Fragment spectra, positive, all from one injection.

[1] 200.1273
56.0521:13 68.0511:14 70.0691:13 84.0462:32 84.0810:19[C5H10N+] 108.0806:11[C7H10N+ loss of C3H8O3] 110.0815:5 126.0919:75[C7H12NO+ loss of C3H6O2] 130.0542:5 138.1083:11 154.0861:100[C8H12NO2+ loss of C2H6O] 182.1057:10 183.1081:22 200.1277:11[C10H18NO3+ (precursor)]
Annotation: Likely formula C10H17NO3 ([M+H]+, ion C10H18NO3+). Estimated probability 0.84. Eluted at 127 s.

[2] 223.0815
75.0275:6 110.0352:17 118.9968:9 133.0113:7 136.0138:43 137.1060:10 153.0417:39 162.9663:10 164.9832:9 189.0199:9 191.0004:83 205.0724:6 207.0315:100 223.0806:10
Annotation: Likely formula C9H10N4O3 ([M+H]+, ion C9H11N4O3+). Much of the strong signal is not assigned to this ion. Eluted at 127 s.

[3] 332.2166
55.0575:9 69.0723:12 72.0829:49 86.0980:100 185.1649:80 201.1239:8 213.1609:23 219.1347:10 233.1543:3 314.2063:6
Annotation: Tentative composition C15H30N3O5+. This scan alone may not settle the call. Much of the strong signal is not assigned to this ion. Eluted at 130 s.

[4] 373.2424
70.0643:8[C4H8N+] 72.0803:8[C4H10N+] 73.0469:11 84.0443:26[C4H6NO+] 86.0972:90[C5H12N+] 129.1030:11[C6H13N2O+] 130.0495:80[C5H8NO3+] 147.0763:100[C5H11N2O3+] 199.1779:56 227.1750:14[C12H23N2O2+] 252.9676:28 260.1566:36 266.9909:8 268.9956:17
Annotation: [M+H]+ of C17H32N4O5; a weak lead is Ile-Ile-Gln, CCC(C)C(N)C(=O)NC(C(=O)NC(CCC(N)=O)C(=O)O)C(C)CC or something close to it. Likely class: Polypeptides. Estimated probability 0.52. Eluted at 130 s.
Ranked candidates for C17H32N4O5 [M+H]+: Leu-Leu-Gln, CC(C)CC(N)C(=O)NC(CC(C)C)C(=O)NC(CCC(N)=O)C(=O)O (12%); Ile-Ile-Gln, CCC(C)C(N)C(=O)NC(C(=O)NC(CCC(N)=O)C(=O)O)C(C)CC (9%); Leu-Ile-Gln, CCC(C)C(NC(=O)C(N)CC(C)C)C(=O)NC(CCC(N)=O)C(=O)O (8%); Ile-Leu-Gln, CCC(C)C(N)C(=O)NC(CC(C)C)C(=O)NC(CCC(N)=O)C(=O)O (7%); other (64%)

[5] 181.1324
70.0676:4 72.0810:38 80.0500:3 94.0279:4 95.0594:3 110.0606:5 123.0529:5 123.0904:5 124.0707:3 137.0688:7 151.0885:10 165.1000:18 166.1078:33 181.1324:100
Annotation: Tentative composition C10H17N2O+. This spectrum alone may not be enough to confirm it. Eluted at 131 s.

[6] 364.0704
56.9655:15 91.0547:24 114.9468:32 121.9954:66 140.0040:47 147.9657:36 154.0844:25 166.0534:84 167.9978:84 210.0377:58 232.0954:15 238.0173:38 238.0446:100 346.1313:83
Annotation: Fragments with one fitting formula: 91.0547 C7H7+. No confident formula. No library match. Eluted at 131 s.

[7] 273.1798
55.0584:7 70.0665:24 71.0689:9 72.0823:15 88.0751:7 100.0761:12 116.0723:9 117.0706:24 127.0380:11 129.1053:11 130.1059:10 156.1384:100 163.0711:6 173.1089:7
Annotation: Fragments with one fitting formula: 88.0751 C4H10NO+. Tentative formulas, best first: C13H25N2O4+ 0.18. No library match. Eluted at 132 s.

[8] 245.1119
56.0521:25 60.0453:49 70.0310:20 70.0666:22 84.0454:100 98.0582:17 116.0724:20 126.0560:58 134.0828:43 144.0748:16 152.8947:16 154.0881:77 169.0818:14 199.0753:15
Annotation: Fragments with one fitting formula: 60.0453 C2H6NO+. No confident formula. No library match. Eluted at 133 s.

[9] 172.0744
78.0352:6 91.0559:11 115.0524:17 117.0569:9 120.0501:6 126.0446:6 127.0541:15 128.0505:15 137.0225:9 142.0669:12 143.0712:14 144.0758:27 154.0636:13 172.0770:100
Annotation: Tentative composition C11H10NO+. This scan alone may not settle the call. Eluted at 135 s.

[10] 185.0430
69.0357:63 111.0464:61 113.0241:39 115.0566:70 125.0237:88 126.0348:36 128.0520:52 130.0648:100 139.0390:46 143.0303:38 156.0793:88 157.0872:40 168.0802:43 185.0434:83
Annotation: Losses from the precursor: CH2O2 to 139.0390. Fragments with one fitting formula: 130.0648 C9H8N+, 113.0241 C5H5O3+. No confident formula. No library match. Eluted at 135 s.

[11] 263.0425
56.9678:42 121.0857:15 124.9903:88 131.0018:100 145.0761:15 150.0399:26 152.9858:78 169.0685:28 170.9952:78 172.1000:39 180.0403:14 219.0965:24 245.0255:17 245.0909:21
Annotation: Losses from the precursor: C5H8O4 to 131.0018. Fragments with one fitting formula: 121.0857 C5H13O3+. No confident formula. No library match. Eluted at 135 s.

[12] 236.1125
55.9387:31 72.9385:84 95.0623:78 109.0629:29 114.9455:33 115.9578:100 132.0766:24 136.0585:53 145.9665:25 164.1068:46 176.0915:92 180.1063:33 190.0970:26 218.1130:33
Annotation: Losses from the precursor: C2H4O2 to 176.0915. No confident formula. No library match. Eluted at 136 s.

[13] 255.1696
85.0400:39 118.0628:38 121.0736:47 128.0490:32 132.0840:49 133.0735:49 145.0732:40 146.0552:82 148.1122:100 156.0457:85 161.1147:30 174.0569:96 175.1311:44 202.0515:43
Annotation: Fragments with one fitting formula: 148.1122 C10H14N+, 85.0400 C3H5N2O+. No confident formula. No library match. Eluted at 136 s.

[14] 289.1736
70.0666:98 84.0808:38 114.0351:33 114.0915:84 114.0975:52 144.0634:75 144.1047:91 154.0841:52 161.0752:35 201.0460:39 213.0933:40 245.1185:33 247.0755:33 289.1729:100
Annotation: Fragments with one fitting formula: 84.0808 C5H10N+. No confident formula. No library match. Eluted at 136 s.

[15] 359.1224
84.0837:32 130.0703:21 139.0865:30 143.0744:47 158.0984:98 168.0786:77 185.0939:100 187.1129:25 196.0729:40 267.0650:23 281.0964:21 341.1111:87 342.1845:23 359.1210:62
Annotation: Losses from the precursor: H2O to 341.1111. No confident formula. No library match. Eluted at 136 s.

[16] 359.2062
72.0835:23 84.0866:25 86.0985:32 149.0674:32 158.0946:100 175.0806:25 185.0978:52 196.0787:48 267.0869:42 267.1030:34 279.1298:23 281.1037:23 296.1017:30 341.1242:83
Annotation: No confident formula. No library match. Eluted at 137 s.

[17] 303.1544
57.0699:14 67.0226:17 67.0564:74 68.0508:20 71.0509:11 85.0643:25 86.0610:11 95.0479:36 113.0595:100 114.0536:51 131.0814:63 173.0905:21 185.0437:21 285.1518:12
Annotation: Fragments with one fitting formula: 131.0814 C5H11N2O2+, 86.0610 C4H8NO+, 57.0699 C4H9+. No confident formula. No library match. Eluted at 138 s.

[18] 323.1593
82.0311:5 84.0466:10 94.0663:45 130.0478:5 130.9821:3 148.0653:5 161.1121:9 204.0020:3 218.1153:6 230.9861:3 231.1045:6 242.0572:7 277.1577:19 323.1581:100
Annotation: Tentative composition C16H23N2O5+. Eluted at 139 s.

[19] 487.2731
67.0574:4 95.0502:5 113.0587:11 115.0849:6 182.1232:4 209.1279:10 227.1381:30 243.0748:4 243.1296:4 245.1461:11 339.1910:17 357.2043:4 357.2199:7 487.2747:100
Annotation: Fragments with one fitting formula: 95.0502 C6H7O+. No confident formula. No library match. Eluted at 139 s.

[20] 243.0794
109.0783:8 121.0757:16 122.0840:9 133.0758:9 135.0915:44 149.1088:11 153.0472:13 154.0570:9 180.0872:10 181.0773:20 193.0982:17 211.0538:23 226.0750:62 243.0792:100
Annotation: Losses from the precursor: CH4O to 211.0538. Fragments with one fitting formula: 135.0915 C8H11N2+, 133.0758 C8H9N2+, 121.0757 C7H9N2+. No confident formula. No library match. Eluted at 140 s.

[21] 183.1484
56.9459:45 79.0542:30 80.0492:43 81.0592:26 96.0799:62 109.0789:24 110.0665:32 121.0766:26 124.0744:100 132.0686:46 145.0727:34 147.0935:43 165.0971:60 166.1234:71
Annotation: Likely formula C10H18N2O ([M+H]+, ion C10H19N2O+). Much of the strong signal is not assigned to this ion. Eluted at 141 s.

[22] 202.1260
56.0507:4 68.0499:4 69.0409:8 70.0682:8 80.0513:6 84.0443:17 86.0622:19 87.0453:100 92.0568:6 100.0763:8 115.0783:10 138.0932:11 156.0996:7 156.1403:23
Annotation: Fragments with one fitting formula: 100.0763 C5H10NO+, 84.0443 C4H6NO+. No confident formula. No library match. Eluted at 141 s.

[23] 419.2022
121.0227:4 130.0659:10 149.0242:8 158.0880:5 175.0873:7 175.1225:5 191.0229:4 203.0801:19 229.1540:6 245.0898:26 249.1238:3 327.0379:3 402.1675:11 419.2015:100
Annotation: Fragments with one fitting formula: 130.0659 C9H8N+. No confident formula. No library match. Eluted at 141 s.

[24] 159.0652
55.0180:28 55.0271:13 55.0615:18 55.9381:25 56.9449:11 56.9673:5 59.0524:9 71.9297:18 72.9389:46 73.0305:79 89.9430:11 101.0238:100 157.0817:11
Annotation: Likely formula C7H10O4 ([M+H]+, ion C7H11O4+). Much of the strong signal is not assigned to this ion. Eluted at 142 s.

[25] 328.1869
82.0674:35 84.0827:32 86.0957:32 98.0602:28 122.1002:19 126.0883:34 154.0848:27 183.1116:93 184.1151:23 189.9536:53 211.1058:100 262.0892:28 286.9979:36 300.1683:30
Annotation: Fragments with one fitting formula: 86.0957 C5H12N+. No confident formula. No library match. Eluted at 142 s.

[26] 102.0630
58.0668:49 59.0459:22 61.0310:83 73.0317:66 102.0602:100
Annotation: Tentative composition C5H9O2+. What was isolated is the M+1 isotope of that ion. Eluted at 143 s.

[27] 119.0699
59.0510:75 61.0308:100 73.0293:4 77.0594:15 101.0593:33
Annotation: Ion formula C5H11O3+; adduct and structure open. Another ion of the same compound would help confirm this. Much of the strong signal is not assigned to this ion. Eluted at 144 s.

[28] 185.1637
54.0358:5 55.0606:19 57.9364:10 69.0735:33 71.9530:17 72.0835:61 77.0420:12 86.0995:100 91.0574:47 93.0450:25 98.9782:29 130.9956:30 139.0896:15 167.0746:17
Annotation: Tentative composition C10H21N2O+. Possibly formed in the source. Much of the strong signal is not assigned to this ion. Eluted at 144 s.

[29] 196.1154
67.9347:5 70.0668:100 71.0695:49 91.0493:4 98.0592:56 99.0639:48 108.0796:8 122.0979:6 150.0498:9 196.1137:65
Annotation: Ion formula C10H15N2O2+; adduct and structure open. What was isolated is the M+1 isotope of that ion. Eluted at 144 s.

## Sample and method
Source given for the study: vinegar
Instrument: Agilent 5977B,  TripleTOF5600
Material: commercial vinegar
Study: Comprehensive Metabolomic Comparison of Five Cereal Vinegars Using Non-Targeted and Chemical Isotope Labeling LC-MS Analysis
